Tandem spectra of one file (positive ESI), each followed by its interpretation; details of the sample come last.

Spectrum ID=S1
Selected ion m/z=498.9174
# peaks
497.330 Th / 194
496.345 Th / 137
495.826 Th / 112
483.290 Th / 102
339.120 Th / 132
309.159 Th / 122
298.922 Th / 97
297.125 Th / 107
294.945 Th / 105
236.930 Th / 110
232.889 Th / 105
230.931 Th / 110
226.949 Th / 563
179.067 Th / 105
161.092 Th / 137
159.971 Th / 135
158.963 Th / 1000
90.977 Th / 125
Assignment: Likely inorganic or metal-containing ion. A better scan would help confirm this. Retention time: 9.7 min.

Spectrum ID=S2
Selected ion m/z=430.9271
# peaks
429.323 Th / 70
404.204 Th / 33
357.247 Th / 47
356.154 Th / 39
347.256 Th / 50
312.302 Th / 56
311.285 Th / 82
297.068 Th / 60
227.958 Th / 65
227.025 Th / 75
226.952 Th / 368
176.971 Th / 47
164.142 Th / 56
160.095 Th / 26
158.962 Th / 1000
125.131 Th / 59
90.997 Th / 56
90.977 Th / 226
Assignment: Likely inorganic or metal-containing ion. Retention time: 12.5 min.

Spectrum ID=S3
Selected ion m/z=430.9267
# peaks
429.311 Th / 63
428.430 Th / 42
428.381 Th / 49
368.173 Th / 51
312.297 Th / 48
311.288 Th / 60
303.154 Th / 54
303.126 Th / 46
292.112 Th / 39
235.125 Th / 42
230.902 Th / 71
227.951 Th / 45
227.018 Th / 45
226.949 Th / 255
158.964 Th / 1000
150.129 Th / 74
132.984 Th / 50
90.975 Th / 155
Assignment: Likely inorganic or metal-containing ion. Retention time: 12.0 min.

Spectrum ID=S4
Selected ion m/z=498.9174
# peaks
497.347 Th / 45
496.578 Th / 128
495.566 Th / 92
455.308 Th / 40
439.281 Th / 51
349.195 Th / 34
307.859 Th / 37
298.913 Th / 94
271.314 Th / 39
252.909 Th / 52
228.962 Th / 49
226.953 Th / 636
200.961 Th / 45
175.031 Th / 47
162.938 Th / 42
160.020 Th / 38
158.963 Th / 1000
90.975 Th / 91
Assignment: Likely inorganic or metal-containing ion. Retention time: 11.4 min.

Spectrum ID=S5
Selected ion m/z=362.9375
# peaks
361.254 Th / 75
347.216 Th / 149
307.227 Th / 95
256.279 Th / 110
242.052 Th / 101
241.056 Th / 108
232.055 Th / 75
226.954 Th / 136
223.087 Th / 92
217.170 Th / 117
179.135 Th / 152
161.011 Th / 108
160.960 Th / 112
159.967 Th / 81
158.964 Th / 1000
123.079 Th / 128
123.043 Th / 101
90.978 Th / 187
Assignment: Likely inorganic or metal-containing ion. A better scan would help confirm this. Retention time: 11.0 min.

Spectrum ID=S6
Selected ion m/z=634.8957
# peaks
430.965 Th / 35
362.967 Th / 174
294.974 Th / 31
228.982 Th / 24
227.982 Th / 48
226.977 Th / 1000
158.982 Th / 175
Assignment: Likely inorganic or metal-containing ion. Retention time: 13.1 min.

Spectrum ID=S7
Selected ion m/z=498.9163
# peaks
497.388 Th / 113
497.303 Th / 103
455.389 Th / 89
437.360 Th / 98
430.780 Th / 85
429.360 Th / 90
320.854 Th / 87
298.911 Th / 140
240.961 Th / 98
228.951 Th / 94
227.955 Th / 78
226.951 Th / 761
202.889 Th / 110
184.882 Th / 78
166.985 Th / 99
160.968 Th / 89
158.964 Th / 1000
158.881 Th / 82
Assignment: Likely inorganic or metal-containing ion. A better scan would help confirm this. Retention time: 10.3 min.

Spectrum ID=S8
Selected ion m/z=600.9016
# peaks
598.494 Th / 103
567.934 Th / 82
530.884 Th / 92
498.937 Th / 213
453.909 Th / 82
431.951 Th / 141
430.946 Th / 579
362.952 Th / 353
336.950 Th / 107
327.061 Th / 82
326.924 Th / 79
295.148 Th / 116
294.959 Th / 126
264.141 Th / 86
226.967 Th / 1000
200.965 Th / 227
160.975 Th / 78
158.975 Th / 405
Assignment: Likely inorganic or metal-containing ion. A better scan would help confirm this. Retention time: 13.1 min.

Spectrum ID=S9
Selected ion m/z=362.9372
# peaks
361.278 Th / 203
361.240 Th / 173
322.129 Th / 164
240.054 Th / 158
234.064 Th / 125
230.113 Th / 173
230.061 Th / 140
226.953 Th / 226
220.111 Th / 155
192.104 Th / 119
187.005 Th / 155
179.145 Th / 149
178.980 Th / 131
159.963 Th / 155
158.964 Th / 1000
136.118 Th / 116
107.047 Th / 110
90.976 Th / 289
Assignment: Likely inorganic or metal-containing ion. A better scan would help confirm this. Retention time: 11.0 min.

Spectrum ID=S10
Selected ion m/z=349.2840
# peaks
332.257 Th / 43 C21H34NO2+ (NH3 lost)
293.208 Th / 49
265.153 Th / 42
212.134 Th / 41
203.110 Th / 49
193.157 Th / 65 C13H21O+
181.147 Th / 45
180.143 Th / 258
179.142 Th / 1000 C12H19O+
151.112 Th / 73 C10H15O+
137.102 Th / 47
136.088 Th / 46
125.069 Th / 49
123.080 Th / 121 C8H11O+
119.082 Th / 108 C4H11N2O2+
110.070 Th / 43
109.066 Th / 45 C7H9O+
105.068 Th / 40 C8H9+
Assignment: Ion formula probably C21H37N2O2+. Retention time: 7.0 min.
Candidates for C21H36N2O2 [M+H]+, with the chance of each: CCCC1(N2CCCC2C(=O)N(CC)CC)C=C(OCC)C(C)=C1C 0.14 | other 0.86

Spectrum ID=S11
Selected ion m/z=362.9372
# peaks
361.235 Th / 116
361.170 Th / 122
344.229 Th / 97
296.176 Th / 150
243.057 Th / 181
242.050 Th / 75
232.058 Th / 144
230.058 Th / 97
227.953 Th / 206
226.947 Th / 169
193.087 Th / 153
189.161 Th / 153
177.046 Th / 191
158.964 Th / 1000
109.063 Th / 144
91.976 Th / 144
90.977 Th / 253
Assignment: Likely inorganic or metal-containing ion. A better scan would help confirm this. Retention time: 9.9 min.

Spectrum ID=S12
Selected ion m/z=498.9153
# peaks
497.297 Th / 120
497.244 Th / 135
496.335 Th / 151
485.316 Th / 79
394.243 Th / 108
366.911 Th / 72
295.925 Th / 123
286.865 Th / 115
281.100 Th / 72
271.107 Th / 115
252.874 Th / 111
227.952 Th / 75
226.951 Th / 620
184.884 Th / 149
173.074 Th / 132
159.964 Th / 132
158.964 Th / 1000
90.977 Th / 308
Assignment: Likely inorganic or metal-containing ion. Retention time: 9.7 min.

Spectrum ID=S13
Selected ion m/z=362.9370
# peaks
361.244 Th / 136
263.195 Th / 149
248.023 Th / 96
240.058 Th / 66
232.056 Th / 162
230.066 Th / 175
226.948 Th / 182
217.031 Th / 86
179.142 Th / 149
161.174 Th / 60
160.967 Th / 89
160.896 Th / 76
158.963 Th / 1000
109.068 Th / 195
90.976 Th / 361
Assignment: Likely inorganic or metal-containing ion. A better scan would help confirm this. Retention time: 12.6 min.

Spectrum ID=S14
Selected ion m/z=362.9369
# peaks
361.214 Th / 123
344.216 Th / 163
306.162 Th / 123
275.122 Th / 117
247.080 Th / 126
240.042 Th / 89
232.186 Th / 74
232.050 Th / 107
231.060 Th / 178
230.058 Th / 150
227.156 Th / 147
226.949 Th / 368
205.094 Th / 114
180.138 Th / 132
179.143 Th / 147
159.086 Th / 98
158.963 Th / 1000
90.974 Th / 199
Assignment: Likely inorganic or metal-containing ion. A better scan would help confirm this. Retention time: 12.1 min.

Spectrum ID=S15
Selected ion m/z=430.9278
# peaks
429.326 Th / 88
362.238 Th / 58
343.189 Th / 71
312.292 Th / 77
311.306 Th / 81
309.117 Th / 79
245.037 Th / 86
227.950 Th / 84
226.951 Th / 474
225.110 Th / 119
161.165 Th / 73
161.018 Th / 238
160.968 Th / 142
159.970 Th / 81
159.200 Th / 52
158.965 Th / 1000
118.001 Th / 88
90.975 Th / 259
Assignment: Likely inorganic or metal-containing ion. Retention time: 11.5 min.

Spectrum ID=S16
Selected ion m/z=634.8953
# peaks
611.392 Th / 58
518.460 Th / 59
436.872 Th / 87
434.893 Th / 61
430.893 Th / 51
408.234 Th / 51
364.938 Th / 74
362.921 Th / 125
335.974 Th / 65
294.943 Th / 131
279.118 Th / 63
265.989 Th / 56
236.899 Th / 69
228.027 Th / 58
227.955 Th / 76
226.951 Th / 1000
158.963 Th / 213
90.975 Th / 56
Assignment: Likely inorganic or metal-containing ion. A better scan would help confirm this. Retention time: 10.2 min.

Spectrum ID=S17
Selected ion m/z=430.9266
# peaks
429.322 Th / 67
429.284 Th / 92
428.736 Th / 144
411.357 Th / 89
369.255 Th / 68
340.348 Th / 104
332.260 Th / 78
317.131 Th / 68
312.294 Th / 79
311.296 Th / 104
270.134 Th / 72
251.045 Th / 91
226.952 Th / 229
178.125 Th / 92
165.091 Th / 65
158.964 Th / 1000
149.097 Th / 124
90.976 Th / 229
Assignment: Likely inorganic or metal-containing ion. A better scan would help confirm this. Retention time: 10.4 min.

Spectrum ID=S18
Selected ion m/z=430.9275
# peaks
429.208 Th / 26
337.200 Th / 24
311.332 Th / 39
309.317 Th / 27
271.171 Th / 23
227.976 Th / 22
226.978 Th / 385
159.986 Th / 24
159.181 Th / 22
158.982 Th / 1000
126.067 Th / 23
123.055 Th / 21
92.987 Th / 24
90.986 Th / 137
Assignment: Likely inorganic or metal-containing ion. Retention time: 13.1 min.

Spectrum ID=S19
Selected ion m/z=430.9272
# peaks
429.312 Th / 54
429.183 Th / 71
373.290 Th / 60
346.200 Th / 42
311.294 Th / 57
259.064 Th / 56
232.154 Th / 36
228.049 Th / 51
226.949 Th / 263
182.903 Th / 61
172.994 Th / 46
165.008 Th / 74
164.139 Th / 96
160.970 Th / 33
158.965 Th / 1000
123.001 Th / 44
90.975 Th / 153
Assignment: Likely inorganic or metal-containing ion. Retention time: 11.4 min.

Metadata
Sample origin: Acropora yongei
Acquired on: maXis
Preparation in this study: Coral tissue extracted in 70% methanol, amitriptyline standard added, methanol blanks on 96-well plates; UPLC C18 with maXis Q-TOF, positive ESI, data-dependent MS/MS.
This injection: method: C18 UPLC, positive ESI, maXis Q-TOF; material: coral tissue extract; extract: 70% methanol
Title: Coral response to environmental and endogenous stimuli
